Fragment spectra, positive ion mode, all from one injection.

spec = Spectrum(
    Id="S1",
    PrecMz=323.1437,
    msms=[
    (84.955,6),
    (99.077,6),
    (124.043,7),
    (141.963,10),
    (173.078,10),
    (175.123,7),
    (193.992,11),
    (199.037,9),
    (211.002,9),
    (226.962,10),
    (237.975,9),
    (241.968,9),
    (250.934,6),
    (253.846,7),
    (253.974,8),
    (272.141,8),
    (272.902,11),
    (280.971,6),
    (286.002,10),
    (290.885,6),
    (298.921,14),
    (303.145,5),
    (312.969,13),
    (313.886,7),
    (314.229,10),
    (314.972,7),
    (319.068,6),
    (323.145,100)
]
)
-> Ion formula probably C15H24NaO6+. This ion alone may not settle the call. It comes off at 5.8 min.

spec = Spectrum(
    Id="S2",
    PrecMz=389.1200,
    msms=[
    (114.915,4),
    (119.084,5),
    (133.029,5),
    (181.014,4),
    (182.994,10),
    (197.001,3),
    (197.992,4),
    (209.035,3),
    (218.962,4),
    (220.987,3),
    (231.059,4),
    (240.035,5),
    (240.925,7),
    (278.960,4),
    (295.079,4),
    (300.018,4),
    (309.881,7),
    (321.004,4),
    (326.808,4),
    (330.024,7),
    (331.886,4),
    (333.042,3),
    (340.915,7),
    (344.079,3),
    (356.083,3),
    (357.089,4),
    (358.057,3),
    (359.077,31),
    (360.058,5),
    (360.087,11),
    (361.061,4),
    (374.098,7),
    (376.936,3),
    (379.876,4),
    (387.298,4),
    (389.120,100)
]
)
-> Composition C20H21O8+; not identified further. A better scan would help confirm this. It comes off at 6.0 min.

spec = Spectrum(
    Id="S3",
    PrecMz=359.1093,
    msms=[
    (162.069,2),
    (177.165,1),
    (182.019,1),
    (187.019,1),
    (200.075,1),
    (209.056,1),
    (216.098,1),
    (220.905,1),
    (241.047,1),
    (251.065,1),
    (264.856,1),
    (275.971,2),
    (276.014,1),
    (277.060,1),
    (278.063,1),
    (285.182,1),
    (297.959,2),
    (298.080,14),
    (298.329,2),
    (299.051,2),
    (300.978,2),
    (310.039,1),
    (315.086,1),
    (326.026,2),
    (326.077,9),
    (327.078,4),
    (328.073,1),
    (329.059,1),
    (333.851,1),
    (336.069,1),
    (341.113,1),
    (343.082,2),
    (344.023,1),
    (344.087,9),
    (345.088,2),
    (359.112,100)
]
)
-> Composition C19H19O7+; not identified further. A better scan would help confirm this. It comes off at 5.6 min.

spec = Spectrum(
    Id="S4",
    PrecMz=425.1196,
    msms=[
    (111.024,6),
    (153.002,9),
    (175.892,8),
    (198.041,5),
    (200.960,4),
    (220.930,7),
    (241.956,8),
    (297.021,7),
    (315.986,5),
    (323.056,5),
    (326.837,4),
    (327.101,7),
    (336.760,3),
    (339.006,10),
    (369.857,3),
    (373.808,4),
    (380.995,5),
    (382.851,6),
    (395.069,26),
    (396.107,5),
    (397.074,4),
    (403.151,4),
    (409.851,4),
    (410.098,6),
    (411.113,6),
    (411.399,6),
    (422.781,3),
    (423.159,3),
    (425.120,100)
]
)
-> Composition C21H22NaO8+; not identified further. A better scan would help confirm this. It comes off at 5.2 min.

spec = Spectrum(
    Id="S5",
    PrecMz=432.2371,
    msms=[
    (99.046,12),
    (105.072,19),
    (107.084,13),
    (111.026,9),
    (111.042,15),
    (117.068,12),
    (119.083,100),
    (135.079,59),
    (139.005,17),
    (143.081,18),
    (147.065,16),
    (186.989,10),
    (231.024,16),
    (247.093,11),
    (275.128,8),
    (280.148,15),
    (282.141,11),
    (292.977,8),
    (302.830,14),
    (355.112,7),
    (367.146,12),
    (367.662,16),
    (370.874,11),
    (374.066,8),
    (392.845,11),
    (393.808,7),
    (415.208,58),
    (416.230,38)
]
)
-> Ion formula probably C24H34NO6+. Much of the strong signal is not assigned to this ion. It comes off at 6.1 min.

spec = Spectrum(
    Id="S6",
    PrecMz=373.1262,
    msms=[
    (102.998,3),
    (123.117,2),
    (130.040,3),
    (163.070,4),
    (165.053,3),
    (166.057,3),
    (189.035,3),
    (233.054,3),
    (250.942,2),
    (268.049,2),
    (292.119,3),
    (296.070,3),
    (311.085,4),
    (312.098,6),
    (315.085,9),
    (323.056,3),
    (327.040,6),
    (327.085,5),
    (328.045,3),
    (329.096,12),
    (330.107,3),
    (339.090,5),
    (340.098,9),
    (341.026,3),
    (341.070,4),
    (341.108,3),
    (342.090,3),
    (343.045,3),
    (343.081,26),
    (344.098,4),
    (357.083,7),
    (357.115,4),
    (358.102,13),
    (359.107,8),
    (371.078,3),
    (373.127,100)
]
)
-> C20H21O7+; most likely C20H20O7 as [M+H]+. No structure assigned. It comes off at 4.9 min.

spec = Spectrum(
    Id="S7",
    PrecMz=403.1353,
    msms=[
    (165.052,2),
    (179.034,3,"C9H7O4+"),
    (182.997,2),
    (183.026,6),
    (193.003,2),
    (205.077,2),
    (206.069,3),
    (211.025,11,"C9H7O6+"),
    (225.088,2),
    (229.038,2),
    (259.068,4),
    (284.999,2),
    (295.064,3),
    (301.073,3),
    (314.043,2),
    (325.020,3),
    (327.085,3,"C18H15O6+"),
    (329.129,3),
    (330.031,2),
    (330.051,3),
    (330.875,2),
    (335.987,2),
    (341.090,2),
    (344.064,4),
    (345.014,3),
    (345.108,3),
    (355.076,3),
    (358.066,10),
    (361.952,2),
    (371.920,2),
    (372.072,2),
    (373.088,47,"C19H17O8+"),
    (374.091,13),
    (378.034,4),
    (388.112,11),
    (403.137,100,"C21H23O8+ (precursor)")
]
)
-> Tentatively Nobiletin, COc1ccc(-c2cc(=O)c3c(OC)c(OC)c(OC)c(OC)c3o2)cc1OC or a related isomer (C21H22O8, [M+H]+). It comes off at 5.2 min.
Ranked candidates for C21H22O8 [M+H]+: Nobiletin, COc1ccc(-c2cc(=O)c3c(OC)c(OC)c(OC)c(OC)c3o2)cc1OC 0.11 | not listed 0.89

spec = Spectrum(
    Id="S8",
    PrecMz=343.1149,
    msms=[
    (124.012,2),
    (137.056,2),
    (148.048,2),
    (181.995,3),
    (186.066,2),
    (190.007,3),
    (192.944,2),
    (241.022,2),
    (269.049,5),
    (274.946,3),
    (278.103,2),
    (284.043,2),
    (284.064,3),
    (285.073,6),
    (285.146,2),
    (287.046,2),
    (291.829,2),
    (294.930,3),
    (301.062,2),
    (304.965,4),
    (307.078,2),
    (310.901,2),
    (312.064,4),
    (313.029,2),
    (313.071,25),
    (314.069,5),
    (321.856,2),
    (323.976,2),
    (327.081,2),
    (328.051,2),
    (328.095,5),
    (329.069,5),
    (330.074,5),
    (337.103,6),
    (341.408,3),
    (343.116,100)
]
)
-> Composition C19H19O6+; not identified further. A better scan would help confirm this. It comes off at 4.9 min.

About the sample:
Species: Citrus sinensis
MS platform: maXis 4G
Run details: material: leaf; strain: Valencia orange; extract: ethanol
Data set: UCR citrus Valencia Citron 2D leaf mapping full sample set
